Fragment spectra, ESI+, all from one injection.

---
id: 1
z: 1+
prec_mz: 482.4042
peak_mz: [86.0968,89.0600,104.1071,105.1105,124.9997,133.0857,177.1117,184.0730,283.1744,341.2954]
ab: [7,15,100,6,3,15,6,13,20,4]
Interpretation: Best ion formula, uncertain: C25H56NO7+. Confidence 0.75. The spectrum may be mixed. RT = 2.1 min CE 25.
Peak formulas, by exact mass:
  m/z 283.1744 C12H27O7+

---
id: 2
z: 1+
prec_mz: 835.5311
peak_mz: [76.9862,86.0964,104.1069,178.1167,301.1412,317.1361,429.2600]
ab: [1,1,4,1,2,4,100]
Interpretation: Best ion formula, uncertain: C48H76NaO10+. RT = 2.1 min CE 25.

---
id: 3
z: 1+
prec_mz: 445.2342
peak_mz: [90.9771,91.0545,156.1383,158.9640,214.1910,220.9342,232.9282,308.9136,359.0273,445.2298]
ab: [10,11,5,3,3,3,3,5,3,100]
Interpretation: Small ions: 156.1383 C9H18NO+, 91.0545 C7H7+. Often a marker: 91.0545 (benzyl or tropylium); isomers are possible. Formula: undetermined. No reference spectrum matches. RT = 2.1 min CE 25.

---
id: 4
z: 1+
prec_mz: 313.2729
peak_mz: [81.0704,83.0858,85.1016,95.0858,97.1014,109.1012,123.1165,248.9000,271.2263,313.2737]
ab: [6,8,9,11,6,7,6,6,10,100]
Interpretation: Tentatively the lipid MG 16:0 (C19H38O4, [M+H-H2O]+). Confidence 0.69. RT = 2.1 min CE 25.
Peak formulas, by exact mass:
  m/z 81.0704 C6H9+
  m/z 83.0858 C6H11+
  m/z 85.1016 C6H13+
  m/z 95.0858 C7H11+
  m/z 97.1014 C7H13+
  m/z 109.1012 C8H13+
  m/z 123.1165 C9H15+
  m/z 271.2263 C16H31O3+
  m/z 313.2737 C19H37O3+ precursor

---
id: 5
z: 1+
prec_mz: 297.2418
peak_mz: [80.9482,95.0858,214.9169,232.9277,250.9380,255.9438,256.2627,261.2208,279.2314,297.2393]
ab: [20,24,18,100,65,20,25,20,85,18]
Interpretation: The ion is C18H33O3+. RT = 2.1 min CE 25.

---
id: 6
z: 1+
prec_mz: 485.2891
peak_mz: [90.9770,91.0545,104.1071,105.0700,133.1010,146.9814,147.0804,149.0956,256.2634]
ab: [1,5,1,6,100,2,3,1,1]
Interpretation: [M+H]+ of C29H40O6, probably CCCc1ccc(C2OC(C(O)CO)C3OC(c4ccc(CCC)cc4)OC(CCC)C3O2)cc1. Class: Benzene and substituted derivatives. Confidence 0.86. RT = 2.2 min CE 25.
Candidates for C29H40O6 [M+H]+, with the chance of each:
  CCCc1ccc(C2OC(C(O)CO)C3OC(c4ccc(CCC)cc4)OC(CCC)C3O2)cc1 0.86
  none of these 0.14
Peak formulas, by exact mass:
  m/z 91.0545 C7H7+ benzyl/tropylium
  m/z 105.0700 C8H9+
  m/z 133.1010 C10H13+

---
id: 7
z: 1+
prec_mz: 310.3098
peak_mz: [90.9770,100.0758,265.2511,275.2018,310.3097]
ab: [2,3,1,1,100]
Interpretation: Best ion formula, uncertain: C20H40NO+. RT = 2.2 min CE 25.

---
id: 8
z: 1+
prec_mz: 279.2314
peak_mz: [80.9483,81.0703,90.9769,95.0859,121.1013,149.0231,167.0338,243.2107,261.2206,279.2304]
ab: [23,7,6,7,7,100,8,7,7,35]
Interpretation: The ion is C18H31O2+. Much of the strong signal is not assigned to this ion. The spectrum may be mixed. RT = 2.2 min CE 25.

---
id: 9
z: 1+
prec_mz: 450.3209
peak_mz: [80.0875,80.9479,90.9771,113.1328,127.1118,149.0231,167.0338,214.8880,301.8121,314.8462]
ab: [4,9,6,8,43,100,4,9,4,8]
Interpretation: Best ion formula, uncertain: C26H44NO5+. Class: Benzene and substituted derivatives. Confidence 0.82. RT = 2.2 min CE 25.
Peak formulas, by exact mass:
  m/z 113.1328 C8H17+
  m/z 127.1118 C8H15O+
  m/z 149.0231 C8H5O3+
  m/z 167.0338 C8H7O4+

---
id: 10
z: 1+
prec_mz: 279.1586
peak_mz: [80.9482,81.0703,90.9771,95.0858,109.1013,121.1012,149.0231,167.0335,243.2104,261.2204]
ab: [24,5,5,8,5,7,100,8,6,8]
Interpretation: Likely formula C16H22O4 ([M+H]+, ion C16H23O4+). Class: Benzene and substituted derivatives. Confidence 1.00. The spectrum may be mixed. RT = 2.2 min CE 25.
Candidates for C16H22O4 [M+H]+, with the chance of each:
  Dibutyl phthalate, CCCCOC(=O)c1ccccc1C(=O)OCCCC 0.12
  none of these 0.88
Peak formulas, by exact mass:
  m/z 81.0703 C6H9+
  m/z 95.0858 C7H11+
  m/z 109.1013 C8H13+
  m/z 121.1012 C9H13+
  m/z 149.0231 C8H5O3+
  m/z 167.0335 C8H7O4+

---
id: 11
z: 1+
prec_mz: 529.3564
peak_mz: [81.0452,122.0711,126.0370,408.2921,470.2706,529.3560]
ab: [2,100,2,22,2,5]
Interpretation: Likely formula C30H49N4O2S ([M]+, ion C30H49N4O2S+). Class: Diazines. Confidence 0.88. RT = 2.2 min CE 25.
Candidates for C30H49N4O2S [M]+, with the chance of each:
  CCCCCCCCC=CCCCCCCCC(=O)OCCc1sc[n+](Cc2cnc(C)nc2N)c1C (in silico) 0.14
  none of these 0.86
Peak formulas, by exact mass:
  m/z 122.0711 C6H8N3+
  m/z 529.3560 C30H49N4O2S+ precursor

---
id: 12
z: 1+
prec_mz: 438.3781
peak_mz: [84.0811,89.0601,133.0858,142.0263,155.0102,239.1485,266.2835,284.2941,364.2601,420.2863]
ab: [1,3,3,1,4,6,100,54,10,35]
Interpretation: Best ion formula, uncertain: C23H52NO6+. This spectrum alone may not be enough to confirm it. The spectrum may be mixed. RT = 2.2 min CE 25.

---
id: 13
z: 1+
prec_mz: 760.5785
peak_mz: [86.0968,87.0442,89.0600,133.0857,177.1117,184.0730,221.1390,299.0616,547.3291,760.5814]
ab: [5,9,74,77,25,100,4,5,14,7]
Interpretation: Small ions: 133.0857 C6H13O3+, 89.0600 C4H9O2+, 87.0442 C4H7O2+, 86.0968 C5H12N+. Often a marker: 133.0857 (polyethylene glycol unit), 89.0600 (polyethylene glycol unit); isomers are possible. Formula: undetermined. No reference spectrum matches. RT = 2.2 min CE 25.

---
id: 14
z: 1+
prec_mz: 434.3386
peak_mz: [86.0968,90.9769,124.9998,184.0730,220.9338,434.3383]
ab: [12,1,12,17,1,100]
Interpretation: Likely formula C23H48NO4P ([M+H]+, ion C23H49NO4P+). Confidence 0.82. RT = 2.2 min CE 25.
Candidates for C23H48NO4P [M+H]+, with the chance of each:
  oleylphosphocholine, CCCCCCCCC=CCCCCCCCCOP(=O)([O-])OCC[N+](C)(C)C 0.30
  none of these 0.70
Peak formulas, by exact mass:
  m/z 86.0968 C5H12N+
  m/z 124.9998 C2H6O4P+
  m/z 184.0730 C5H15NO4P+
  m/z 434.3383 C23H49NO4P+ precursor

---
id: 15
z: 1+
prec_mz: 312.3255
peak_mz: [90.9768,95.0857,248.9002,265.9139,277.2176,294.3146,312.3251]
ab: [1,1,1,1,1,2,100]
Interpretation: Best ion formula, uncertain: C20H42NO+. RT = 2.2 min CE 25.

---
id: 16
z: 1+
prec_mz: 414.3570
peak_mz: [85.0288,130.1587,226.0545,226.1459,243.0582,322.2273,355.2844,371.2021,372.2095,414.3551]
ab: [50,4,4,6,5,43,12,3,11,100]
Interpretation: Small ions: 130.1587 C8H20N+, 85.0288 C4H5O2+. Formula: undetermined. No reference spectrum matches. The spectrum may be mixed. RT = 2.2 min CE 25.

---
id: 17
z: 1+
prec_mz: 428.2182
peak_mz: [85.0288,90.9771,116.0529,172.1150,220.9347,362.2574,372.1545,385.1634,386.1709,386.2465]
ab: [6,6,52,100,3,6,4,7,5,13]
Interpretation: Small ions: 85.0288 C4H5O2+. Formula candidates: C24H34N3S2+, score 0.09. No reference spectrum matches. RT = 2.2 min CE 25.

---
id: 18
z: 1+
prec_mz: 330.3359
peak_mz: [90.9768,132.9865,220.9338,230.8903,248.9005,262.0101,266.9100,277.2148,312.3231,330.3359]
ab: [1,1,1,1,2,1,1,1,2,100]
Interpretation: Best ion formula, uncertain: C20H44NO2+. Another ion of the same compound would help confirm this. RT = 2.3 min CE 25.

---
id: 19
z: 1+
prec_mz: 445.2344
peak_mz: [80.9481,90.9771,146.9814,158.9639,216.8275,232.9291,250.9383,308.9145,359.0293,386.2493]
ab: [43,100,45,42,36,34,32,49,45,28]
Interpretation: The ion is C24H38KO5+. Another ion of the same compound would help confirm this. RT = 2.3 min CE 25.

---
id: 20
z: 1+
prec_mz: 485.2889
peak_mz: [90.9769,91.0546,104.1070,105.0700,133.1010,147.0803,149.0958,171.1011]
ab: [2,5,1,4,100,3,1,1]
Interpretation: [M+H]+ of C29H40O6, probably CCCc1ccc(C2OC(C(O)CO)C3OC(c4ccc(CCC)cc4)OC(CCC)C3O2)cc1. Class: Benzene and substituted derivatives. Confidence 0.86. RT = 2.3 min CE 25.
Candidates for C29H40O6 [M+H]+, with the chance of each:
  CCCc1ccc(C2OC(C(O)CO)C3OC(c4ccc(CCC)cc4)OC(CCC)C3O2)cc1 0.86
  none of these 0.14
Peak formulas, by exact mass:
  m/z 91.0546 C7H7+ benzyl/tropylium
  m/z 133.1010 C10H13+

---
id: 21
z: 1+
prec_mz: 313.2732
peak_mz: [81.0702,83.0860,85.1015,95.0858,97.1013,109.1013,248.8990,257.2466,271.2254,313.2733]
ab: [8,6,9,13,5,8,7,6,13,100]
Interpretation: Probably MG 16:0, C19H38O4, as [M+H-H2O]+. Confidence 0.70. RT = 2.3 min CE 25.
Peak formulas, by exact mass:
  m/z 81.0702 C6H9+
  m/z 83.0860 C6H11+
  m/z 85.1015 C6H13+
  m/z 95.0858 C7H11+
  m/z 97.1013 C7H13+
  m/z 109.1013 C8H13+
  m/z 313.2733 C19H37O3+ precursor

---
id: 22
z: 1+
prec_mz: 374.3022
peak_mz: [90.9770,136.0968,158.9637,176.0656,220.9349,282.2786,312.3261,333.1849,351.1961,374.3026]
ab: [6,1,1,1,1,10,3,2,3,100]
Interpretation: The ion is C22H41NNaO2+. Another ion of the same compound would help confirm this. RT = 2.3 min CE 25.

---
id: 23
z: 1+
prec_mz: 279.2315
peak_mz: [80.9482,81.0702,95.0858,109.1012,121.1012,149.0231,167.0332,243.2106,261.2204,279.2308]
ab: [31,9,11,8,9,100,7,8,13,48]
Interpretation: The ion is C18H31O2+. The spectrum may be mixed. RT = 2.3 min CE 25.

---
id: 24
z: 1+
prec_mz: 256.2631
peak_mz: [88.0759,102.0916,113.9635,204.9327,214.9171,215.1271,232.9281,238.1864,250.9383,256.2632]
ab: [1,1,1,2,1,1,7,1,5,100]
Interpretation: Best ion formula, uncertain: C16H34NO+. This spectrum alone may not be enough to confirm it. RT = 2.3 min CE 25.

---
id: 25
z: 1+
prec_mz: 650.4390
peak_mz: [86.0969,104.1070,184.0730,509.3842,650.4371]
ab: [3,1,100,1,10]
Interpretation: Probably PC 25:1;O, C33H64NO9P, as [M+H]+. Confidence 0.73. RT = 2.3 min CE 25.
Peak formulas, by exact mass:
  m/z 184.0730 C5H15NO4P+
  m/z 650.4371 C33H65NO9P+ precursor

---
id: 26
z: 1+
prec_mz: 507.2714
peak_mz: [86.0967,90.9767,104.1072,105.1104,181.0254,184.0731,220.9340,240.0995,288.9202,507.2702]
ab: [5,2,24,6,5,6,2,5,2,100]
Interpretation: Small ions: 104.1072 C5H14NO+, 86.0967 C5H12N+. Often a marker: 104.1072 (choline); isomers are possible. Formula: undetermined. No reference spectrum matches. The spectrum may be mixed. RT = 2.3 min CE 25.

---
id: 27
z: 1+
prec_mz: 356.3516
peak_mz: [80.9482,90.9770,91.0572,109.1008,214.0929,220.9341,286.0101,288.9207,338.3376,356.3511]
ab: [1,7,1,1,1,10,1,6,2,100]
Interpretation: Best ion formula, uncertain: C22H46NO2+. RT = 2.3 min CE 25.

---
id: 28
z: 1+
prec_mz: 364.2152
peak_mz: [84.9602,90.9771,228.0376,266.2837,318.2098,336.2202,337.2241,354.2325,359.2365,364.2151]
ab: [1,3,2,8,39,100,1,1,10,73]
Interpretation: Losses from the precursor: CO to 336.2202, CH2O2 to 318.2098. Formula candidates: C17H34NO5S+, score 0.41. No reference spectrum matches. RT = 2.3 min CE 25.

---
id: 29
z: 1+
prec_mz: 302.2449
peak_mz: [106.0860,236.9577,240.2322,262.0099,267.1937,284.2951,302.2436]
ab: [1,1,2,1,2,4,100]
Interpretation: The ion is C18H33NNaO+. Another ion of the same compound would help confirm this. RT = 2.3 min CE 25.

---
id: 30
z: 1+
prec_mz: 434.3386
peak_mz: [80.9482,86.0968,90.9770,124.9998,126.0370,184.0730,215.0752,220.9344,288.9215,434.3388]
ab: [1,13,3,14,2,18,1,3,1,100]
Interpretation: Likely formula C23H48NO4P ([M+H]+, ion C23H49NO4P+). Class: Organonitrogen compounds. Confidence 0.94. RT = 2.3 min CE 25.
Candidates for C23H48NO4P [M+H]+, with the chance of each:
  oleylphosphocholine, CCCCCCCCC=CCCCCCCCCOP(=O)([O-])OCC[N+](C)(C)C 0.30
  none of these 0.70
Peak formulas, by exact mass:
  m/z 86.0968 C5H12N+
  m/z 124.9998 C2H6O4P+
  m/z 184.0730 C5H15NO4P+
  m/z 434.3388 C23H49NO4P+ precursor

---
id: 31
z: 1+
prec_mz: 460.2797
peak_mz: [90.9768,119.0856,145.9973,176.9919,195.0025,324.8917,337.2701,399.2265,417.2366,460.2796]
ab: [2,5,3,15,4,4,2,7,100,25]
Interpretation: Tentatively the lipid LPE O-16:1 (C21H44NO6P, [M+Na]+). Confidence 0.54. RT = 2.3 min CE 25.
Peak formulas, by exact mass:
  m/z 119.0856 C9H11+
  m/z 176.9919 C3H7NaO5P+
  m/z 399.2265 C19H37NaO5P+
  m/z 417.2366 C19H39NaO6P+
  m/z 460.2796 C21H44NNaO6P+ precursor

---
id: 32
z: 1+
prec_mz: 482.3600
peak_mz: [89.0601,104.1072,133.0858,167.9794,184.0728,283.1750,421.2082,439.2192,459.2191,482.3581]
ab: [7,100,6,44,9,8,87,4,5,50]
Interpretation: Probably LPC O-16:0, C24H52NO6P, as [M+H]+. The spectrum may be mixed. RT = 2.3 min CE 25.

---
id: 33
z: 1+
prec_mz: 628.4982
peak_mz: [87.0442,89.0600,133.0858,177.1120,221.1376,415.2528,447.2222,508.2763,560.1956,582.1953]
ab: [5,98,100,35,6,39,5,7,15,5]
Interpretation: [M+NH4]+ of C32H66O10; a weak lead is CCCCCCCCCCCCCCOCCOCCOCCOCCOCCOCCOCCOCCOCCO or something close to it. Confidence 0.63. RT = 2.3 min CE 25.
Candidates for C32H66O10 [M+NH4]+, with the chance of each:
  CCCCCCCCCCCCCCOCCOCCOCCOCCOCCOCCOCCOCCOCCO 0.63
  none of these 0.37
Peak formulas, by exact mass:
  m/z 87.0442 C4H7O2+
  m/z 89.0600 C4H9O2+
  m/z 133.0858 C6H13O3+
  m/z 177.1120 C8H17O4+
  m/z 221.1376 C10H21O5+
  m/z 415.2528 C18H39O10+

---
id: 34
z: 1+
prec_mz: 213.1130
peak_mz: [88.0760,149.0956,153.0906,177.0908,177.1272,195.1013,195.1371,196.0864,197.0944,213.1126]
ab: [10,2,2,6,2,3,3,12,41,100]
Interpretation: Likely formula C12H12N4 ([M+H]+, ion C12H13N4+). Confidence 0.86. RT = 2.4 min CE 25.
Candidates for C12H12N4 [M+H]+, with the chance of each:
  carbazole-3,6,9-triamine, Nc1ccc2c(c1)c1cc(N)ccc1n2N 0.13
  carbazole-2,7,9-triamine, Nc1ccc2c3ccc(N)cc3n(N)c2c1 0.10
  5,10-dihydrophenazine-2,8-diamine, Nc1ccc2c(c1)Nc1cc(N)ccc1N2 0.05
  biphenylene-2,3,6,7-tetramine, Nc1cc2c(cc1N)-c1cc(N)c(N)cc1-2 0.05
  none of these 0.67
Peak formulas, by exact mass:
  m/z 196.0864 C12H10N3+
  m/z 197.0944 C12H11N3+•
  m/z 213.1126 C12H13N4+ precursor

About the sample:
Sample origin: Homo sapiens
Instrument: ABI Sciex 6600 TripleTOF
Genotype: circLARP2 knockout
Material: Cultured cells
Strain: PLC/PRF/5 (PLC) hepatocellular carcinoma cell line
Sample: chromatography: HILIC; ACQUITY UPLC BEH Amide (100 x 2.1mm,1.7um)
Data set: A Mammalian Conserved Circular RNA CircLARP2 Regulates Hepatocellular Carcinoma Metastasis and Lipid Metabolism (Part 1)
